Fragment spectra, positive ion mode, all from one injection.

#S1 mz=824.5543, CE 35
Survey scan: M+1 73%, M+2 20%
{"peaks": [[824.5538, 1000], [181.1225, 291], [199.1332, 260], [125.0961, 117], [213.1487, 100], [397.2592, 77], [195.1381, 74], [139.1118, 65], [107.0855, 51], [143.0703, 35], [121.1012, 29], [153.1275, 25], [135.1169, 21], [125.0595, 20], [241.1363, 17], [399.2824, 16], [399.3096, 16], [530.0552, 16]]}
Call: Tentatively CCC1CC2CCC(O2)C(C)C(=O)OC(C)CC2CCC(O2)C(C)C(=O)OC(C(C)C)CC2CCC(O2)C(C)C(=O)OC(C(C)C)CC2CCC(O2)C(C)C(=O)O1 or a related isomer (C45H74O12, [M+NH4]+). RT 3.1 min.
Peak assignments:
m/z 107.0855 C8H11+
m/z 121.1012 C9H13+
m/z 125.0595 C7H9O2+
m/z 125.0961 C8H13O+
m/z 135.1169 C10H15+
m/z 139.1118 C9H15O+
m/z 143.0703 C7H11O3+
m/z 153.1275 C10H17O+
m/z 181.1225 C11H17O2+
m/z 195.1381 C12H19O2+
m/z 199.1332 C11H19O3+
m/z 213.1487 C12H21O3+
m/z 397.2592 C22H37O6+
m/z 399.3096 C23H43O5+
m/z 824.5538 C45H78NO12+ (precursor)
Chance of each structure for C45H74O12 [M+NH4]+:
CCC1CC2CCC(O2)C(C)C(=O)OC(C)CC2CCC(O2)C(C)C(=O)OC(C(C)C)CC2CCC(O2)C(C)C(=O)OC(C(C)C)CC2CCC(O2)C(C)C(=O)O1 (21%)
CCC1CC2CCC(O2)C(C)C(=O)OC(C(C)C)CC2CCC(O2)C(C)C(=O)OC(C(C)C)CC2CCC(O2)C(C)C(=O)OC(C)CC2CCC(O2)C(C)C(=O)O1 (16%)
CCC1CC2CCC(O2)C(C)C(=O)OC(CC)CC2CCC(O2)C(C)C(=O)OC(C(C)C)CC2CCC(O2)C(C)C(=O)OC(CC)CC2CCC(O2)C(C)C(=O)O1 (in silico) (6%)
something else (57%)

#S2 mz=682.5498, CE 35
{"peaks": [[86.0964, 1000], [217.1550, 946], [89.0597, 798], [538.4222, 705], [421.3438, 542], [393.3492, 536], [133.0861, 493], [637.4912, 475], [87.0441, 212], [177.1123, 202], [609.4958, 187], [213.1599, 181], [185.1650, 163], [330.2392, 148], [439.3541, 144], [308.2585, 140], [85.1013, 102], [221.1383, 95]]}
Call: Ion formula probably C37H72N5O6+. This spectrum alone may not be enough to confirm it. The spectrum may be mixed. RT 3.1 min.
Peak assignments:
m/z 85.1013 C6H13+
m/z 86.0964 C5H12N+
m/z 87.0441 C4H7O2+
m/z 185.1650 C10H21N2O+
m/z 213.1599 C11H21N2O2+
m/z 217.1550 C10H21N2O3+
m/z 308.2585 C19H34NO2+
m/z 330.2392 C16H32N3O4+
m/z 393.3492 C24H45N2O2+
m/z 421.3438 C25H45N2O3+
m/z 439.3541 C25H47N2O4+
m/z 538.4222 C30H56N3O5+
m/z 609.4958 C34H65N4O5+
m/z 637.4912 C35H65N4O6+

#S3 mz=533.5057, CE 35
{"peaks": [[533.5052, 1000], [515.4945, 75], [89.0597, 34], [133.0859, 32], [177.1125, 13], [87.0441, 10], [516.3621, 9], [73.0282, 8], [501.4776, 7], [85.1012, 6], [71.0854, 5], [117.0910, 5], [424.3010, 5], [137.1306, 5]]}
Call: Ion formula probably C34H65N2O2+. This scan alone may not settle the call. The spectrum may be mixed. RT 3.1 min.
Peak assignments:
m/z 71.0854 C5H11+
m/z 73.0282 C3H5O2+
m/z 85.1012 C6H13+
m/z 87.0441 C4H7O2+
m/z 117.0910 C6H13O2+
m/z 501.4776 C33H61N2O+
m/z 515.4945 C34H63N2O+
m/z 533.5052 C34H65N2O2+ (precursor)

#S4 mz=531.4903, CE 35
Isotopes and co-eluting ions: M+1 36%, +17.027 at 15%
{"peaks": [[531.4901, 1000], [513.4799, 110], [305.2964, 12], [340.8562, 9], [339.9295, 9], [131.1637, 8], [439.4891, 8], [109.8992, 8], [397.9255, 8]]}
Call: Ion formula probably C34H63N2O2+. This scan alone may not settle the call. RT 3.2 min.
Peak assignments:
m/z 305.2964 C20H37N2+
m/z 513.4799 C34H61N2O+
m/z 531.4901 C34H63N2O2+ (precursor)

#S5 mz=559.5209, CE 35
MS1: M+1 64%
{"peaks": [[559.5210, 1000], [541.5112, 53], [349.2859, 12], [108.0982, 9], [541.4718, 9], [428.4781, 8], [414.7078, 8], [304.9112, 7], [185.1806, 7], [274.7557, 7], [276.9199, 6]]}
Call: Ion formula probably C36H67N2O2+. RT 3.2 min.
Peak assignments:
m/z 349.2859 C21H37N2O2+
m/z 541.5112 C36H65N2O+
m/z 559.5210 C36H67N2O2+ (precursor)
Chance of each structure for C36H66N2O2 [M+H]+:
CC(C)(C)C1CC(C=NC2CCCCC2N=CC2CC(C(C)(C)C)CC(C(C)(C)C)C2O)C(O)C(C(C)(C)C)C1 (11%)
something else (89%)

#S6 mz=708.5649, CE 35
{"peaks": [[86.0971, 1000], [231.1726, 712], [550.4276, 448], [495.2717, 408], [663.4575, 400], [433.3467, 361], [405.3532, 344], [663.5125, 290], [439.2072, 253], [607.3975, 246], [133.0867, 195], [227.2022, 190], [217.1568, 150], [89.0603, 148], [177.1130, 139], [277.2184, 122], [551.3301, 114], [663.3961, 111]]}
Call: Low-mass fragments fit 89.0603 C4H9O2+, 86.0971 C5H12N+. Often a marker: 86.0971 (leucine or isoleucine immonium); isomers are possible. RT 3.2 min.

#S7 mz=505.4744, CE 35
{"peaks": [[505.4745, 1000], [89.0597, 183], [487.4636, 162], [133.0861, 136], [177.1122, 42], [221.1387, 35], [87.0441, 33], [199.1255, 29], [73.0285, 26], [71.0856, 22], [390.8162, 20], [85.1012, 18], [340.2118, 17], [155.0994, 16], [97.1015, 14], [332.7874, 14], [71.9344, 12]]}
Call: Neutral losses: H2O to 487.4636. Low-mass fragments fit 97.1015 C7H13+, 89.0597 C4H9O2+, 87.0441 C4H7O2+, 85.1012 C6H13+, 73.0285 C3H5O2+, 71.0856 C5H11+. Often a marker: 89.0597 (polyethylene glycol unit); isomers are possible. The spectrum may be mixed. RT 3.2 min.

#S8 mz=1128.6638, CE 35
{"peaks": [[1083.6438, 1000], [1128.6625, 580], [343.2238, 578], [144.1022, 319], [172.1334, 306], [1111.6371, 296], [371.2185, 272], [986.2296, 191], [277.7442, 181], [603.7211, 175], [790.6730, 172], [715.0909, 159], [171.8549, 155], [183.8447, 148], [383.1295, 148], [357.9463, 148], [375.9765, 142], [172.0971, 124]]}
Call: Tentatively valinomycin, CC1OC(=O)C(C(C)C)N=C(O)C(C(C)C)OC(=O)C(C(C)C)N=C(O)C(C)OC(=O)C(C(C)C)N=C(O)C(C(C)C)OC(=O)C(C(C)C)N=C(O)C(C)OC(=O)C(C(C)C)N=C(O)C(C(C)C)OC(=O)C(C(C)C)N=C1O or a related isomer (C54H90N6O18, [M+NH4]+). This scan alone may not settle the call. RT 3.2 min.
Peak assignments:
m/z 144.1022 C7H14NO2+
m/z 172.0971 C8H14NO3+
m/z 172.1334 C9H18NO2+
m/z 1083.6438 C53H91N6O17+
m/z 1111.6371 C54H91N6O18+
m/z 1128.6625 C54H94N7O18+ (precursor)
Chance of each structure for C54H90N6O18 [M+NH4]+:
valinomycin, CC1OC(=O)C(C(C)C)N=C(O)C(C(C)C)OC(=O)C(C(C)C)N=C(O)C(C)OC(=O)C(C(C)C)N=C(O)C(C(C)C)OC(=O)C(C(C)C)N=C(O)C(C)OC(=O)C(C(C)C)N=C(O)C(C(C)C)OC(=O)C(C(C)C)N=C1O (34%)
something else (66%)

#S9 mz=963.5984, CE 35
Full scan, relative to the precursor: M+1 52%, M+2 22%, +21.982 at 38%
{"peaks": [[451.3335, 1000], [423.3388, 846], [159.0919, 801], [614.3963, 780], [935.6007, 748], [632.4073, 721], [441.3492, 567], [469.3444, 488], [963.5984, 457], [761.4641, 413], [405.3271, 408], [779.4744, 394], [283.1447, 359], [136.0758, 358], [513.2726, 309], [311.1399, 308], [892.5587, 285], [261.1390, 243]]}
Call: Neutral losses: CO to 935.6007. Low-mass fragments fit 159.0919 C10H11N2+, 136.0758 C8H10NO+. Often a marker: 159.0919 (tryptophan immonium), 136.0758 (tyrosine immonium); isomers are possible. RT 3.2 min.

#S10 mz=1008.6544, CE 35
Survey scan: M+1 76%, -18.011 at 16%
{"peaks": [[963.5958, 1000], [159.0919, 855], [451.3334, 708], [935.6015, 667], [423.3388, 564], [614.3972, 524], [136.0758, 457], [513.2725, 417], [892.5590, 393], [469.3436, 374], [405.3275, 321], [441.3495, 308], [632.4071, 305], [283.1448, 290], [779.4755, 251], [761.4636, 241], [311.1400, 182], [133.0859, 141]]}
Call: Neutral losses: C2H7N to 963.5958. Low-mass fragments fit 159.0919 C10H11N2+, 136.0758 C8H10NO+. Often a marker: 159.0919 (tryptophan immonium), 136.0758 (tyrosine immonium); isomers are possible. RT 3.2 min.

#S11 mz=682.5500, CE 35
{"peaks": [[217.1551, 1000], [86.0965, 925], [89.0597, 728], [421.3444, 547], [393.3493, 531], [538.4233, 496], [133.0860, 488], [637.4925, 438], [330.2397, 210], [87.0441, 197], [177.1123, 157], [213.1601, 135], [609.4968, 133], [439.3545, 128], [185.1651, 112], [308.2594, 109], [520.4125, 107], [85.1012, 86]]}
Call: Ion C37H72N5O6+, likely [M+NH4]+ of C37H68N4O6; structure open. This scan alone may not settle the call. The spectrum may be mixed. RT 3.2 min.
Peak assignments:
m/z 85.1012 C6H13+
m/z 86.0965 C5H12N+
m/z 87.0441 C4H7O2+
m/z 185.1651 C10H21N2O+
m/z 213.1601 C11H21N2O2+
m/z 217.1551 C10H21N2O3+
m/z 308.2594 C19H34NO2+
m/z 330.2397 C16H32N3O4+
m/z 393.3493 C24H45N2O2+
m/z 421.3444 C25H45N2O3+
m/z 439.3545 C25H47N2O4+
m/z 520.4125 C30H54N3O4+
m/z 609.4968 C34H65N4O5+
m/z 637.4925 C35H65N4O6+

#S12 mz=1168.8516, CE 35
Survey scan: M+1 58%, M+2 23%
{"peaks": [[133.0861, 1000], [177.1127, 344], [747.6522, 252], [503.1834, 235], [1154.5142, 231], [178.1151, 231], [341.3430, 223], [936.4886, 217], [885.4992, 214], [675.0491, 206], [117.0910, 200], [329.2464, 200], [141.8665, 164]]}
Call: Ion formula probably C58H122NO21+. This scan alone may not settle the call. RT 3.2 min.
Peak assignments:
m/z 117.0910 C6H13O2+
m/z 177.1127 C8H17O4+
m/z 341.3430 C22H45O2+

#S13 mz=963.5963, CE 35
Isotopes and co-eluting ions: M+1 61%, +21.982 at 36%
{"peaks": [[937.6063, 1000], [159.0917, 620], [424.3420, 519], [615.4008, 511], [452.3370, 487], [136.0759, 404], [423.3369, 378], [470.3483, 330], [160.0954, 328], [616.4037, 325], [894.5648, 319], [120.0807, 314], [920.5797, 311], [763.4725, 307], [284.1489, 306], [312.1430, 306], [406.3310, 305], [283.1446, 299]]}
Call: Low-mass fragments fit 159.0917 C10H11N2+, 136.0759 C8H10NO+, 120.0807 C8H10N+. Often a marker: 159.0917 (tryptophan immonium), 136.0759 (tyrosine immonium), 120.0807 (phenylalanine immonium); isomers are possible. RT 3.2 min.

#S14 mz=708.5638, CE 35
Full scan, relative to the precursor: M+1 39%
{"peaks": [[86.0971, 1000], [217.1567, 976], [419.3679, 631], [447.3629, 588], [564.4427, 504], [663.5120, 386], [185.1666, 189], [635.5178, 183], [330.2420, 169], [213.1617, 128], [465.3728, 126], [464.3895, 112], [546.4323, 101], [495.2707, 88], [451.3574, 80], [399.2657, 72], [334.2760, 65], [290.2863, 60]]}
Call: Low-mass fragments fit 86.0971 C5H12N+. Often a marker: 86.0971 (leucine or isoleucine immonium); isomers are possible. RT 3.2 min.

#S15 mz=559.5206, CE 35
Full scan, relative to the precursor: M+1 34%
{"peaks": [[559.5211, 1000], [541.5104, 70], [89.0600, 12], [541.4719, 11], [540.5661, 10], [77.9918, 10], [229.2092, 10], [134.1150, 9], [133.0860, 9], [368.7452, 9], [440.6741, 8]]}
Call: Ion formula probably C36H67N2O2+. This scan alone may not settle the call. RT 3.2 min.
Peak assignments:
m/z 541.5104 C36H65N2O+
m/z 559.5211 C36H67N2O2+ (precursor)

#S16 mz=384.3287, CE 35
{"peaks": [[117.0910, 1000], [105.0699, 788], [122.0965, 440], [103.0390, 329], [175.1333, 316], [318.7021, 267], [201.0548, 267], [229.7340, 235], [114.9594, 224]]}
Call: Ion formula probably C26H42NO+. This scan alone may not settle the call. Much of the strong signal is not assigned to this ion. The spectrum may be mixed. RT 3.2 min.

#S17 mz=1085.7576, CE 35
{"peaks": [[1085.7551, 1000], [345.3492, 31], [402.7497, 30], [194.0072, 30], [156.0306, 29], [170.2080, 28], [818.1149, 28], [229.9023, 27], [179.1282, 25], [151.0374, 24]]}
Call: Ion formula probably C54H110NaO19+. This ion alone may not settle the call. RT 3.2 min.

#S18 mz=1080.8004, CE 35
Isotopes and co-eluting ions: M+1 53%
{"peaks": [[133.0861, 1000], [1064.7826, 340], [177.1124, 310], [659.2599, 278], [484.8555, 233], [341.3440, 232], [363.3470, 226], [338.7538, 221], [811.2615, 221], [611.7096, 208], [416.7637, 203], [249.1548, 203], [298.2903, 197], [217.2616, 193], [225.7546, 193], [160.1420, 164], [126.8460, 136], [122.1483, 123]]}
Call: Ion formula probably C54H114NO19+. This scan alone may not settle the call. RT 3.3 min.

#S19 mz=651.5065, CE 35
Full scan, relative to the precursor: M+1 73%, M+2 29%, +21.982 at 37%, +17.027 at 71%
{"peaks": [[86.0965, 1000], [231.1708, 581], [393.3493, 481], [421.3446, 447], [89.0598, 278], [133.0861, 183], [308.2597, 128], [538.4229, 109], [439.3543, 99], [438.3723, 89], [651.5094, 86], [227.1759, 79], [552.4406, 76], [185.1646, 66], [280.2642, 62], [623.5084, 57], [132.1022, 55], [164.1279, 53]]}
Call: Ion C36H67N4O6+, likely [M+H]+ of C36H66N4O6; structure open. RT 3.3 min.
Peak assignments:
m/z 86.0965 C5H12N+
m/z 132.1022 C6H14NO2+
m/z 164.1279 C7H18NO3+
m/z 185.1646 C10H21N2O+
m/z 227.1759 C12H23N2O2+
m/z 231.1708 C11H23N2O3+
m/z 280.2642 C18H34NO+
m/z 308.2597 C19H34NO2+
m/z 393.3493 C24H45N2O2+
m/z 439.3543 C25H47N2O4+
m/z 538.4229 C30H56N3O5+
m/z 651.5094 C36H67N4O6+ (precursor)

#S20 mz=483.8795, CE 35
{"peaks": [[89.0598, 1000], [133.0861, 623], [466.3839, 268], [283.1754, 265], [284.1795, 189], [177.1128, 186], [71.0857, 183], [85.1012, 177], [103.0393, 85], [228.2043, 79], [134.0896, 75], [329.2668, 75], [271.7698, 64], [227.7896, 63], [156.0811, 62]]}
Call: Low-mass fragments fit 156.0811 C11H10N+, 103.0393 C4H7O3+, 89.0598 C4H9O2+, 85.1012 C6H13+, 71.0857 C5H11+. Often a marker: 89.0598 (polyethylene glycol unit); isomers are possible. RT 3.3 min.

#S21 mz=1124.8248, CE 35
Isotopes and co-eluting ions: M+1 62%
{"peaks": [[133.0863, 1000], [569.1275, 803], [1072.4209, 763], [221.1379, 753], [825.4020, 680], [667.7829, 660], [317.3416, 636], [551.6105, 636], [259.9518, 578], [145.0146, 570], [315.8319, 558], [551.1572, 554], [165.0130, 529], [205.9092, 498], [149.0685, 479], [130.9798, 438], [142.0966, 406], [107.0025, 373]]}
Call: Ion formula probably C56H118NO20+. This scan alone may not settle the call. Much of the strong signal is not assigned to this ion. RT 3.3 min.

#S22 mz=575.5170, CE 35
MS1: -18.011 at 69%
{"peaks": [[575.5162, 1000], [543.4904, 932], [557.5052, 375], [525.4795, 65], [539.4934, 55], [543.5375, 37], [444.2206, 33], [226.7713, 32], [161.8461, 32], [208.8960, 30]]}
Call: Neutral losses: H2O to 557.5052, CH4O to 543.4904. Candidate ion formulas, none certain: C36H67N2O3+ (66% of fragment height). If right, neutral C36H66N2O3, [M+H]+. Under C36H67N2O3+: peaks explained: 557.5052 C36H65N2O2+, 543.4904 C35H63N2O2+, 539.4934 C36H63N2O+, 525.4795 C35H61N2O+. RT 3.3 min.

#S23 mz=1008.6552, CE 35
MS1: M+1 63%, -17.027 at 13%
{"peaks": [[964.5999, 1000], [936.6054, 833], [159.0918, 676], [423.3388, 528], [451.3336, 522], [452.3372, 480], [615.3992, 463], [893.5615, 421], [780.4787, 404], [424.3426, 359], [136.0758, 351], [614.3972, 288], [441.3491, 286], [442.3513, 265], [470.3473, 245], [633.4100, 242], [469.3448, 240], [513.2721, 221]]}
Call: Low-mass fragments fit 159.0918 C10H11N2+, 136.0758 C8H10NO+. Often a marker: 159.0918 (tryptophan immonium), 136.0758 (tyrosine immonium); isomers are possible. RT 3.3 min.

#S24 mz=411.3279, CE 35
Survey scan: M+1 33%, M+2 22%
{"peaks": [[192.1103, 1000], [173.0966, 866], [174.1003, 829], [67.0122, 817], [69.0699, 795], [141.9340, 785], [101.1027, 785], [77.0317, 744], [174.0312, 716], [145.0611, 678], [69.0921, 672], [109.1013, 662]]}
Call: Ion formula C28H43O2+; adduct and structure open. This scan alone may not settle the call. Much of the strong signal is not assigned to this ion. RT 3.3 min.

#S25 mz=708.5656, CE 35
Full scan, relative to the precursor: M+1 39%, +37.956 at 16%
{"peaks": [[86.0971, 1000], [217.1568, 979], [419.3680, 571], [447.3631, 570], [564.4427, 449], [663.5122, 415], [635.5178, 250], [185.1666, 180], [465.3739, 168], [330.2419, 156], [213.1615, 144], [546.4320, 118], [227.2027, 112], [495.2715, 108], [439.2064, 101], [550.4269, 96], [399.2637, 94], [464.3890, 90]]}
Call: Low-mass fragments fit 86.0971 C5H12N+. Often a marker: 86.0971 (leucine or isoleucine immonium); isomers are possible. RT 3.3 min.

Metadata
Sample origin: Homo sapiens
Instrument: Obitrap ID-X Tribrid
Study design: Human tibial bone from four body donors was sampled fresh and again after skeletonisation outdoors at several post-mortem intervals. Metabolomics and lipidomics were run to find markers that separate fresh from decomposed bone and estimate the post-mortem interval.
Clinical group: deceased body donor
Time: 219 days post-mortem
Method: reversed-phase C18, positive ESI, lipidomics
Decomposition stage: Skeletonised
Material: tibial bone
Project: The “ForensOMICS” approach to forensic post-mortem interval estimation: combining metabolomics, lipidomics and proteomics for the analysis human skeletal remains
